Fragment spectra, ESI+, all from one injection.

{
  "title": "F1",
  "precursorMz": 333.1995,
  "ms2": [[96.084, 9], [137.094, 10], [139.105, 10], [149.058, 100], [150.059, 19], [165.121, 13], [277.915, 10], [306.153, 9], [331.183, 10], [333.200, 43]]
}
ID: Ion formula probably C18H30NaO4+. This ion alone may not settle the call. Retention 218 s.

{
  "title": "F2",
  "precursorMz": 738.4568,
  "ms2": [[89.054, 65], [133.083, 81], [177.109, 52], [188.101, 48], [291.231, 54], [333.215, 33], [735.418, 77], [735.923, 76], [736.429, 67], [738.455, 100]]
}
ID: Unassigned. Retention 276 s.

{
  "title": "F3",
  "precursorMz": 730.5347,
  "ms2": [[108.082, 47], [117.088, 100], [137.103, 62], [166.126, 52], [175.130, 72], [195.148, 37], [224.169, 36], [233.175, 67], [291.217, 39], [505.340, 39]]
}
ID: By mass alone: 108.082 C7H10N+. Retention 370 s.

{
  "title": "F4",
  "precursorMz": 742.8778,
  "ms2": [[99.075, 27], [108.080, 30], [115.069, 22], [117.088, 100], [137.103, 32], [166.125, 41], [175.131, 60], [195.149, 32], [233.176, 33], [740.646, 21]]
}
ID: No annotation. Retention 407 s.

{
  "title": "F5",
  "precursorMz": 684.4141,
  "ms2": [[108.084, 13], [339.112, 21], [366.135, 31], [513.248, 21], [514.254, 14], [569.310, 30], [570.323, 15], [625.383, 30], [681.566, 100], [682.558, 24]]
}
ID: Unknown. Retention 420 s.

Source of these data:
Organism: Homo sapiens
Mass spectrometer: maXis
Material: skin
Clinical group: healthy
Project: DrugMetabolism
Tags: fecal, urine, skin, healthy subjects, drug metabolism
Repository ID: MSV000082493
